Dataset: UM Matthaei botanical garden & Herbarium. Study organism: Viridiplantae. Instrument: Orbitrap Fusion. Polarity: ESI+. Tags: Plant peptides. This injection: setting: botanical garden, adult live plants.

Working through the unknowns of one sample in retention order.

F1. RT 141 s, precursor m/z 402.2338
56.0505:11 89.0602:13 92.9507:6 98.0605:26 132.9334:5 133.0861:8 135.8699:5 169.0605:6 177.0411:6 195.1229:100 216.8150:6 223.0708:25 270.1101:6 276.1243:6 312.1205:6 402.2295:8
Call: Low-mass fragments fit 169.0605 C7H9N2O3+, 133.0861 C6H13O3+, 98.0605 C5H8NO+, 89.0602 C4H9O2+. Candidate ion formulas, none certain: C16H36NO10+, score 0.15.

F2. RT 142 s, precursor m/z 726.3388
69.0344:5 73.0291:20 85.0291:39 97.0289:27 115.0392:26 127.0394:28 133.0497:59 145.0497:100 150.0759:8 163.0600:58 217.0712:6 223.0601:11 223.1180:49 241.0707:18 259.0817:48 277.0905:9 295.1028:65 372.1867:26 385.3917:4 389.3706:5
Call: Low-mass fragments fit 145.0497 C6H9O4+, 133.0497 C5H9O4+, 127.0394 C6H7O3+, 115.0392 C5H7O3+, 97.0289 C5H5O2+, 85.0291 C4H5O2+, 73.0291 C3H5O2+.

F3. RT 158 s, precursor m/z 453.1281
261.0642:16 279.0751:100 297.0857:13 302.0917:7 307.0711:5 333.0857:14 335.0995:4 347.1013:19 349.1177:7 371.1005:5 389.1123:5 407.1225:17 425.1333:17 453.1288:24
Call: Neutral losses: CO to 425.1333, CH2O2 to 407.1225.

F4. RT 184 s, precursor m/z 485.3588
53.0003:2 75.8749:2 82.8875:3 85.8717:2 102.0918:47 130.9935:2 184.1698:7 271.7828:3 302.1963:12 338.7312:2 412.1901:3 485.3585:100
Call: Tentatively CC1(C)CC(OC(=O)CCC(=O)OC2CC(C)(C)N(CCO)C(C)(C)C2)CC(C)(C)N1CCO (C26H48N2O6, [M+H]+). Confidence 0.69.
Possible structures for C26H48N2O6 [M+H]+ (probability): CC1(C)CC(OC(=O)CCC(=O)OC2CC(C)(C)N(CCO)C(C)(C)C2)CC(C)(C)N1CCO 0.69; CCON1C(C)(C)CC(OC(=O)CCC(=O)OC2CC(C)(C)N(OCC)C(C)(C)C2)CC1(C)C 0.04; something else 0.27
Peak formulas, by exact mass: 102.0918 C5H12NO+; 184.1698 C11H22NO+; 302.1963 C15H28NO5+ loss of C11H21NO; 485.3585 precursor

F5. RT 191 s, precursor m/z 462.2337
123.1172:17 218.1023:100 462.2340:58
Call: Tentative composition C21H36NO10+. A better scan would help confirm this. Confidence 0.67.
Peak formulas, by exact mass: 123.1172 C9H15+; 218.1023 C9H16NO5+; 462.2340 precursor

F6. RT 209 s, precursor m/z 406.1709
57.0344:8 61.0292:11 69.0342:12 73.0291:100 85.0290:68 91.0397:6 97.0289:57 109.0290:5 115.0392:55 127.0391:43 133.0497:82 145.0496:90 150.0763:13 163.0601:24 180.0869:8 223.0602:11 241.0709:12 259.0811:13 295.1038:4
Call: [M+NH4]+ of C17H24O10; a weak lead is OC1COC(OCC2OC(Oc3ccccc3)C(O)C(O)C2O)C(O)C1O or something close to it. Confidence 0.53.
Possible structures for C17H24O10 [M+NH4]+ (probability): OC1COC(OCC2OC(Oc3ccccc3)C(O)C(O)C2O)C(O)C1O 0.53; OCC1OC(Oc2ccccc2)C(O)C(O)C1OC1OCC(O)C(O)C1O 0.08; OCC1OC(OCC2OC(Oc3ccccc3)C(O)C(O)C2O)C(O)C1O 0.06; something else 0.33
Peak formulas, by exact mass: 57.0344 C3H5O+; 61.0292 C2H5O2+; 69.0342 C4H5O+; 73.0291 C3H5O2+; 85.0290 C4H5O2+; 91.0397 C3H7O3+; 97.0289 C5H5O2+; 109.0290 C6H5O2+; 115.0392 C5H7O3+; 127.0391 C6H7O3+; 133.0497 C5H9O4+; 145.0496 C6H9O4+; 150.0763 C5H12NO4+; 163.0601 C6H11O5+; 180.0869 C6H14NO5+; 223.0602 C11H11O5+ loss of C6H17NO5; 241.0709 C11H13O6+ loss of C6H15NO4; 259.0811 C11H15O7+ loss of C6H13NO3; 295.1038 C11H19O9+ loss of C6H9NO

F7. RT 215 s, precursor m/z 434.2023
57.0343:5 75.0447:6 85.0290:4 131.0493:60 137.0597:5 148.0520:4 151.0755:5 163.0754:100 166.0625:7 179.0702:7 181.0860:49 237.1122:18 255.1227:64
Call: [M+NH4]+ of C19H28O10; a weak lead is COc1cc(C=CCO)ccc1OC(CO)COC1OC(CO)C(O)C(O)C1O or something close to it. Confidence 0.52.
Possible structures for C19H28O10 [M+NH4]+ (probability): COc1cc(C=CCO)ccc1OC(CO)COC1OC(CO)C(O)C(O)C1O 0.28; COc1cc(C=CCOC(CO)COC2OC(CO)C(O)C(O)C2O)ccc1O 0.13; something else 0.59
Peak formulas, by exact mass: 57.0343 C3H5O+; 75.0447 C3H7O2+; 85.0290 C4H5O2+; 131.0493 C9H7O+; 137.0597 C8H9O2+; 151.0755 C9H11O2+; 163.0754 C10H11O2+; 179.0702 C10H11O3+; 181.0860 C10H13O3+; 237.1122 C13H17O4+ loss of C6H15NO6; 255.1227 C13H19O5+ loss of C6H13NO5

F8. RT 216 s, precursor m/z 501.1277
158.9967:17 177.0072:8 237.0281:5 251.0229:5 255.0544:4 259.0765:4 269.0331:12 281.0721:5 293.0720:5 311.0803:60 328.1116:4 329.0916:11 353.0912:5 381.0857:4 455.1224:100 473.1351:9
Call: Reads as iron adduct ion (FeC18H29N4O9+). Confidence 0.51.

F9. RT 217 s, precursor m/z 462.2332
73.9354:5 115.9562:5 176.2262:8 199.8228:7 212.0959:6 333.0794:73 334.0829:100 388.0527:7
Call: Ion formula C21H36NO10+; adduct and structure open. A better scan would help confirm this.

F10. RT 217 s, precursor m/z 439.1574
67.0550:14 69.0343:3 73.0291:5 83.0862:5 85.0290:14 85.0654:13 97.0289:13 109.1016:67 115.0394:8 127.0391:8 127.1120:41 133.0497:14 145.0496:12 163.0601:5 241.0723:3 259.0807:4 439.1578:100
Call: [M+Na]+ of C19H28O10; a weak lead is COc1cc(C=CCO)ccc1OC(CO)COC1OC(CO)C(O)C(O)C1O or something close to it. This ion alone may not settle the call. Confidence 0.52.
Peak formulas, by exact mass: 67.0550 C5H7+; 69.0343 C4H5O+; 73.0291 C3H5O2+; 83.0862 C6H11+; 85.0290 C4H5O2+; 85.0654 C5H9O+; 97.0289 C5H5O2+; 109.1016 C8H13+; 115.0394 C5H7O3+; 127.0391 C6H7O3+; 127.1120 C8H15O+; 133.0497 C5H9O4+; 145.0496 C6H9O4+; 163.0601 C6H11O5+; 259.0807 C11H15O7+ loss of C8H13NaO3; 439.1578 precursor

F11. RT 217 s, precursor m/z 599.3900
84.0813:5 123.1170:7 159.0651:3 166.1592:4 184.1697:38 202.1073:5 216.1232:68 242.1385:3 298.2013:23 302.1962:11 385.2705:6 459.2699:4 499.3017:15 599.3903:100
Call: Candidate ion formulas, none certain: C31H55N2O9+, score 0.58. Under C31H55N2O9+: main product ions: 499.3017 C25H43N2O8+, 459.2699 C22H39N2O8+, 385.2705 C20H37N2O5+, 302.1962 C15H28NO5+, 298.2013 C16H28NO4+, 242.1385 C12H20NO4+, 216.1232 C10H18NO4+, 202.1073 C9H16NO4+, 184.1697 C11H22NO+, 166.1592 C11H20N+, 159.0651 C7H11O4+, 123.1170 C9H15+, 84.0813 C5H10N+.

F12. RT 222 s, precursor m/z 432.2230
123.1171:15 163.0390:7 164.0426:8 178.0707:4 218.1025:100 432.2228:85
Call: Tentative composition C20H34NO9+. This spectrum alone may not be enough to confirm it. Confidence 0.59.
Peak formulas, by exact mass: 123.1171 C9H15+; 163.0390 C9H7O3+; 178.0707 C6H12NO5+; 218.1025 C9H16NO5+; 432.2228 precursor

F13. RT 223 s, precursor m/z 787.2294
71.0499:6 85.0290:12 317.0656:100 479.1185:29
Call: [M+H]+ of C34H42O21; a weak lead is COc1cc(-c2oc3cc(OC4OC(COC5OC(C)C(O)C(O)C5O)C(O)C(O)C4O)cc(O)c3c(=O)c2OC2OC(CO)C(O)C(O)C2O)ccc1O or something close to it. Likely class: Flavonoids. Confidence 0.53.
Possible structures for C34H42O21 [M+H]+ (probability): COc1cc(-c2oc3cc(OC4OC(CO)C(O)C(O)C4O)cc(O)c3c(=O)c2OC2OC(COC3OC(C)C(O)C(O)C3O)C(O)C(O)C2O)ccc1O 0.12; COc1cc(-c2oc3cc(OC4OC(CO)C(O)C(O)C4O)cc(O)c3c(=O)c2OC2OC(CO)C(O)C(O)C2OC2OC(C)C(O)C(O)C2O)ccc1O 0.06; COc1cc(-c2oc3cc(OC4OC(COC5OC(C)C(O)C(O)C5O)C(O)C(O)C4O)cc(O)c3c(=O)c2OC2OC(CO)C(O)C(O)C2O)ccc1O 0.05; COc1ccc(-c2oc3cc(OC4OC(CO)C(O)C(O)C4O)cc(O)c3c(=O)c2OC2OC(COC3OC(C)C(O)C(O)C3O)C(O)C(O)C2O)cc1O 0.05; something else 0.72
Peak formulas, by exact mass: 71.0499 C4H7O+; 85.0290 C4H5O2+; 317.0656 C16H13O7+; 479.1185 C22H23O12+

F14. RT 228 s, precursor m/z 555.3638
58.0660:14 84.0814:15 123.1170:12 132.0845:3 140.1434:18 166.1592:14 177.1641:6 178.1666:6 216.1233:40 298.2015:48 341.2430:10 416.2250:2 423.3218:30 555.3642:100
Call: C29H51N2O8+; most likely C29H50N2O8 as [M+H]+. No structure assigned. A better scan would help confirm this. Confidence 0.83.
Peak formulas, by exact mass: 58.0660 C3H8N+; 84.0814 C5H10N+; 123.1170 C9H15+; 140.1434 C9H18N+; 166.1592 C11H20N+; 177.1641 C13H21+; 216.1233 C10H18NO4+; 298.2015 C16H28NO4+; 341.2430 C18H33N2O4+; 423.3218 C24H43N2O4+ loss of C5H8O4; 555.3642 precursor

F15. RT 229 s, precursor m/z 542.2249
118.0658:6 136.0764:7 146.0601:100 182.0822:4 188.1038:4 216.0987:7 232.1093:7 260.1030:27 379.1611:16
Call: Low-mass fragments fit 136.0764 C8H10NO+, 118.0658 C8H8N+.

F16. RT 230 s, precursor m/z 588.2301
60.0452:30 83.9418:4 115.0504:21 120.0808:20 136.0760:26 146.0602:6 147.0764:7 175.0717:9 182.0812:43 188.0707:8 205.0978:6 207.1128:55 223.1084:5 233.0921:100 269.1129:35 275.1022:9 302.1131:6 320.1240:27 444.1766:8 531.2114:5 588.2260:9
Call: Low-mass fragments fit 147.0764 C5H11N2O3+, 136.0760 C8H10NO+, 120.0808 C8H10N+, 115.0504 C4H7N2O2+. Possible markers: 136.0760 (tyrosine immonium), 120.0808 (phenylalanine immonium).

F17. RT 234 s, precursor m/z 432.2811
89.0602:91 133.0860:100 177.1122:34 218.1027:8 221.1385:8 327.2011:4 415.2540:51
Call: [M+NH4]+ of C18H38O10, probably Nonaethylene glycol, OCCOCCOCCOCCOCCOCCOCCOCCOCCO. Likely class: Organooxygen compounds. Confidence 0.88.
Possible structures for C18H38O10 [M+NH4]+ (probability): Nonaethylene glycol, OCCOCCOCCOCCOCCOCCOCCOCCOCCO 0.88; something else 0.12
Peak formulas, by exact mass: 89.0602 C4H9O2+ (*CCOCCO); 133.0860 C6H13O3+ (*CCOCCOCCO); 177.1122 C8H17O4+ (*CCOCCOCCOCCO); 218.1027 C9H16NO5+; 221.1385 C10H21O5+ (*CCOCCOCCOCCOCCO); 327.2011 C14H31O8+ (*OCCOCCOCCOCCOCCOCCOCCO); 415.2540 C18H39O10+ loss of NH3

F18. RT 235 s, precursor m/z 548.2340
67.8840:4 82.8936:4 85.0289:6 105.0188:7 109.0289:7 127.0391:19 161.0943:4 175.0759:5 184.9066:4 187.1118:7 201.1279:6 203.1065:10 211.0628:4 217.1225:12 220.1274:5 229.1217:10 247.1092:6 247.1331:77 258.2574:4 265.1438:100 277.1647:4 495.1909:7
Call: C24H38NO13+; most likely C24H34O13 as [M+NH4]+. No structure assigned. Confidence 0.89.
Peak formulas, by exact mass: 85.0289 C4H5O2+; 105.0188 C3H5O4+; 109.0289 C6H5O2+; 127.0391 C6H7O3+; 175.0759 C11H11O2+; 187.1118 C13H15O+; 201.1279 C14H17O+; 203.1065 C13H15O2+; 217.1225 C14H17O2+; 229.1217 C15H17O2+; 247.1331 C15H19O3+; 265.1438 C15H21O4+; 277.1647 C13H25O6+

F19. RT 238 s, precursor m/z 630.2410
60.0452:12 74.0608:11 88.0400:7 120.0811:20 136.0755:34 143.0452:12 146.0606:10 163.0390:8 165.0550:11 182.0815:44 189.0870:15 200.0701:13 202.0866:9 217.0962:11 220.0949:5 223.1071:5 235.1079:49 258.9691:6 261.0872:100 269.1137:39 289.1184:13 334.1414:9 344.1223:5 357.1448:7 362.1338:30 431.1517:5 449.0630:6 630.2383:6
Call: C29H36N5O11+; most likely C29H35N5O11 as [M+H]+. No structure assigned. Likely class: Carboxylic acids and derivatives. Confidence 0.74.
Peak formulas, by exact mass: 60.0452 C2H6NO+; 74.0608 C3H8NO+; 88.0400 C3H6NO2+; 120.0811 C8H10N+; 136.0755 C8H10NO+; 143.0452 C5H7N2O3+; 146.0606 C9H8NO+; 163.0390 C9H7O3+; 165.0550 C9H9O3+; 182.0815 C9H12NO3+; 189.0870 C7H13N2O4+; 200.0701 C12H10NO2+; 202.0866 C12H12NO2+; 217.0962 C10H11N5O+•; 235.1079 C12H15N2O3+; 261.0872 C13H13N2O4+; 269.1137 C12H17N2O5+; 289.1184 C15H17N2O4+; 357.1448 C19H21N2O5+; 362.1338 C17H20N3O6+; 630.2383 precursor
